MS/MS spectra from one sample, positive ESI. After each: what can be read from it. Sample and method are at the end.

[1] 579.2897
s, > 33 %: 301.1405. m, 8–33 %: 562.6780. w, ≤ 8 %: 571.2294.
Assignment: Ion formula probably C32H44NaO8+. Confidence 0.75. It comes off at 87.4 min.

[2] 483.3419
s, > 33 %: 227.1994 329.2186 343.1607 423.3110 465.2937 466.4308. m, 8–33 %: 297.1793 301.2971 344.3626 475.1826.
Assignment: Ion formula probably C29H48NaO4+. This scan alone may not settle the call. It comes off at 87.4 min.

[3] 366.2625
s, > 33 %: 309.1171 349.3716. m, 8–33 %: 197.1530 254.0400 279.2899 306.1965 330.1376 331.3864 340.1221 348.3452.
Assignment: Ion formula probably C21H36NO4+. This scan alone may not settle the call. Much of the strong signal is not assigned to this ion. It comes off at 86.8 min.

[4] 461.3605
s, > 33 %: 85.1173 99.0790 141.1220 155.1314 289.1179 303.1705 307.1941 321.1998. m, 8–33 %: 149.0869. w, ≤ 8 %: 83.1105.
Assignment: Ion formula probably C29H49O4+. This ion alone may not settle the call. Much of the strong signal is not assigned to this ion. It comes off at 87.7 min.

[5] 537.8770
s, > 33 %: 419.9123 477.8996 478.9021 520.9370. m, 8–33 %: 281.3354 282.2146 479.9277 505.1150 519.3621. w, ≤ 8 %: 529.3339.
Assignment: Likely inorganic or metal-containing ion. This scan alone may not settle the call. Confidence 0.78. It comes off at 87.6 min.

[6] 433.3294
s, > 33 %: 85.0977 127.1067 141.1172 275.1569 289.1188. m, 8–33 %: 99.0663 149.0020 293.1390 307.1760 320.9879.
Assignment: Ion formula probably C27H45O4+. This ion alone may not settle the call. Much of the strong signal is not assigned to this ion. It comes off at 86.7 min.

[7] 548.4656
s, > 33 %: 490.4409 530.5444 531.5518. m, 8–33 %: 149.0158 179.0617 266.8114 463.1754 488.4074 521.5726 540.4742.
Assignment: Ion formula probably C34H62NO4+. This scan alone may not settle the call. It comes off at 86.9 min.

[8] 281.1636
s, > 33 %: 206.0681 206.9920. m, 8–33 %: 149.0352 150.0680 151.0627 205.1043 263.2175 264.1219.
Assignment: Ion formula probably C18H21N2O+. This scan alone may not settle the call. Much of the strong signal is not assigned to this ion. It comes off at 87.1 min.

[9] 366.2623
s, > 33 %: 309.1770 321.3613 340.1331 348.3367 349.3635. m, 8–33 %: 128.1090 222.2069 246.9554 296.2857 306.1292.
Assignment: Ion formula probably C21H36NO4+. Much of the strong signal is not assigned to this ion. It comes off at 85.8 min.

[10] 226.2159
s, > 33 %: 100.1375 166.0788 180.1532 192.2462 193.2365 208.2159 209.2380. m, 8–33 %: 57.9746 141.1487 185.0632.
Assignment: Ion formula probably C14H28NO+. This ion alone may not settle the call. Much of the strong signal is not assigned to this ion. It comes off at 86.0 min.

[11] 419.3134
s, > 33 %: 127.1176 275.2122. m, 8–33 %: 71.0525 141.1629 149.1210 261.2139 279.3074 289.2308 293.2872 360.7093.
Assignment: Ion formula probably C26H43O4+. This scan alone may not settle the call. Much of the strong signal is not assigned to this ion. It comes off at 86.3 min.

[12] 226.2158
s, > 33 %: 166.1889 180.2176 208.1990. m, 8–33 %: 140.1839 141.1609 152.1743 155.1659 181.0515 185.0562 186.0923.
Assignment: Ion formula probably C14H28NO+. This ion alone may not settle the call. Much of the strong signal is not assigned to this ion. It comes off at 87.1 min.

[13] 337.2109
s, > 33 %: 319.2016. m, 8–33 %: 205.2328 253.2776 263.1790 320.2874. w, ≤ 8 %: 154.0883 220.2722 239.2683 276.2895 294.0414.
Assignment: C18H29N2O4+; most likely C18H28N2O4 as [M+H]+. No structure assigned. Confidence 0.88. It comes off at 87.6 min.
Ranked candidates for C18H28N2O4 [M+H]+: Acebutolol, CCCC(=O)Nc1ccc(OCC(O)CNC(C)C)c(C(C)=O)c1, p=0.39; CC1(CCC(=O)O)C(=NO)CCC2C1CCC1(C)C(=NO)CCC21, p=0.03; other, p=0.58

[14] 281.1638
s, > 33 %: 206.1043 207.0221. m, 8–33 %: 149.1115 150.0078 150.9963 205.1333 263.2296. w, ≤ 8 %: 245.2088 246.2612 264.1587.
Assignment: Ion formula probably C18H21N2O+. This scan alone may not settle the call. Much of the strong signal is not assigned to this ion. It comes off at 86.0 min.

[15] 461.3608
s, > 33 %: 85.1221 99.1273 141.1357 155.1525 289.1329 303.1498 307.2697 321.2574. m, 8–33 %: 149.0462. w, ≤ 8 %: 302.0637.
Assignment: Ion formula probably C29H49O4+. This ion alone may not settle the call. Much of the strong signal is not assigned to this ion. It comes off at 85.6 min.

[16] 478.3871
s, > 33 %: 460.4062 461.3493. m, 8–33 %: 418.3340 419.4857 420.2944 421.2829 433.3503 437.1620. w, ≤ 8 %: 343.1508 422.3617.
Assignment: Composition C29H52NO4+; not identified further. This scan alone may not settle the call. Much of the strong signal is not assigned to this ion. It comes off at 86.0 min.

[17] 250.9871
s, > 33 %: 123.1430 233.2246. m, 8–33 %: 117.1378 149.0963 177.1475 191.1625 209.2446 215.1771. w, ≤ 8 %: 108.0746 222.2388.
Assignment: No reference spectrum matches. No confident formula. It comes off at 86.8 min.

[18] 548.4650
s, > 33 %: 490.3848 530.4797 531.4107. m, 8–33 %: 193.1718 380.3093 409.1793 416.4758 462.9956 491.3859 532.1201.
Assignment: Ion formula probably C34H62NO4+. This scan alone may not settle the call. It comes off at 85.8 min.

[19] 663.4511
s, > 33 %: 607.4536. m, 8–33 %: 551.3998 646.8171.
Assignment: Composition C42H64O4P+; not identified further. This scan alone may not settle the call. Much of the strong signal is not assigned to this ion. It comes off at 86.3 min.

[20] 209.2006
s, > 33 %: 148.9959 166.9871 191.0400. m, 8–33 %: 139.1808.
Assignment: Likely siloxane background ion. This scan alone may not settle the call. Confidence 0.93. It comes off at 86.8 min.

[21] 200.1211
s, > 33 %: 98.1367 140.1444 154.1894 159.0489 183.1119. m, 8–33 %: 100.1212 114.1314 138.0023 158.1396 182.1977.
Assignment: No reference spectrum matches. No confident formula. It comes off at 87.3 min.

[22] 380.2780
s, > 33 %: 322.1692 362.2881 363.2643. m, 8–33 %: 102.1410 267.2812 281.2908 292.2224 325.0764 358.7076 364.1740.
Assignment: Ion formula probably C22H38NO4+. Much of the strong signal is not assigned to this ion. It comes off at 86.7 min.

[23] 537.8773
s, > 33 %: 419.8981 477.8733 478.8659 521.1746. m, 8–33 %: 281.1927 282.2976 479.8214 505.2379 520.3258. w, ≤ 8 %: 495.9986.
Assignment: Likely inorganic or metal-containing ion. This scan alone may not settle the call. Confidence 0.78. It comes off at 86.5 min.

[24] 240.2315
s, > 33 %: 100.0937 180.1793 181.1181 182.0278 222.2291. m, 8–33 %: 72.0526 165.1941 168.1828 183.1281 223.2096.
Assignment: Ion formula probably C15H30NO+. Much of the strong signal is not assigned to this ion. It comes off at 87.2 min.

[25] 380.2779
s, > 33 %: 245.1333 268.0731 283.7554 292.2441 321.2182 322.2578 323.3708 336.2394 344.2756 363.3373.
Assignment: Ion formula probably C22H38NO4+. Much of the strong signal is not assigned to this ion. It comes off at 85.6 min.

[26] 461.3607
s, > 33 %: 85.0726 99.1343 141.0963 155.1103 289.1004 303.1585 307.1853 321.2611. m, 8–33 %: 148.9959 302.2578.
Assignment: Ion formula probably C29H49O4+. This ion alone may not settle the call. Much of the strong signal is not assigned to this ion. It comes off at 86.7 min.

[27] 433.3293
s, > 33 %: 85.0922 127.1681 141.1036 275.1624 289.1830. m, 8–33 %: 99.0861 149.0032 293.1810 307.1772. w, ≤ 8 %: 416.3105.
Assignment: Ion formula probably C27H45O4+. Much of the strong signal is not assigned to this ion. It comes off at 85.6 min.

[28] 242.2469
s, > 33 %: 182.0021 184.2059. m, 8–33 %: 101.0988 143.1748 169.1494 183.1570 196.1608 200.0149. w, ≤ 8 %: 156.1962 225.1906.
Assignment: Ion formula probably C15H32NO+. Much of the strong signal is not assigned to this ion. It comes off at 86.7 min.

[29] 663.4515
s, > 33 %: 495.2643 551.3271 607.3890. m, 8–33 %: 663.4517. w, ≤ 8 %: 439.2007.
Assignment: Fragment formulas: 551.3271 C34H48O4P+, 495.2643 C30H40O4P+. Likely Tris(2,4-di-tert-butylphenyl)phosphate, CC(C)(C)c1ccc(OP(=O)(Oc2ccc(C(C)(C)C)cc2C(C)(C)C)Oc2ccc(C(C)(C)C)cc2C(C)(C)C)c(C(C)(C)C)c1 or a close isomer (C42H63O4P, [M+H]+). Class: Organic phosphoric acids and derivatives. Confidence 0.75. It comes off at 87.4 min.
Ranked candidates for C42H63O4P [M+H]+: Tris(2,4-di-tert-butylphenyl)phosphate, CC(C)(C)c1ccc(OP(=O)(Oc2ccc(C(C)(C)C)cc2C(C)(C)C)Oc2ccc(C(C)(C)C)cc2C(C)(C)C)c(C(C)(C)C)c1, p=0.43; tris(3,5-ditert-butylphenyl) phosphate, CC(C)(C)c1cc(OP(=O)(Oc2cc(C(C)(C)C)cc(C(C)(C)C)c2)Oc2cc(C(C)(C)C)cc(C(C)(C)C)c2)cc(C(C)(C)C)c1, p=0.04; other, p=0.53

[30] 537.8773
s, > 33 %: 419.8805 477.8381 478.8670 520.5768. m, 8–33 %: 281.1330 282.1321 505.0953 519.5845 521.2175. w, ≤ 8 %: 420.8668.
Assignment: Likely inorganic or metal-containing ion. This scan alone may not settle the call. Confidence 0.78. It comes off at 85.4 min.

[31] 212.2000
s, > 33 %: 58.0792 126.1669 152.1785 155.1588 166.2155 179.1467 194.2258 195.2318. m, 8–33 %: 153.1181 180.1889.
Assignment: Ion formula probably C13H26NO+. Much of the strong signal is not assigned to this ion. It comes off at 86.9 min.

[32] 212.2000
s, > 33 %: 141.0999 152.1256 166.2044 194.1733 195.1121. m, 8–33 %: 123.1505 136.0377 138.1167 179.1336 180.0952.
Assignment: Ion formula probably C13H26NO+. Much of the strong signal is not assigned to this ion. It comes off at 85.9 min.

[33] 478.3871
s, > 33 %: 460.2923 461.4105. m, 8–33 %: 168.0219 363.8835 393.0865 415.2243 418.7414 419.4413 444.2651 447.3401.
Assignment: Ion formula probably C29H52NO4+. This scan alone may not settle the call. Much of the strong signal is not assigned to this ion. It comes off at 87.1 min.

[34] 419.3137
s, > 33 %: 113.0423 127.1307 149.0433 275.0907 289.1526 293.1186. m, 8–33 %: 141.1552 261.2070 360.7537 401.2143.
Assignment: Ion formula probably C26H43O4+. This scan alone may not settle the call. Much of the strong signal is not assigned to this ion. It comes off at 87.5 min.

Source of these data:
Source: Homo sapiens
Instrument: LTQ Orbitrap Velos
Sample: treatment: mock infection; method: lipidomics, positive mode, HSS T3 column, LTQ Orbitrap Velos; time: 12 h; material: primary human microvascular endothelial cells; extract: MPLEx chloroform phase (lipids)
Data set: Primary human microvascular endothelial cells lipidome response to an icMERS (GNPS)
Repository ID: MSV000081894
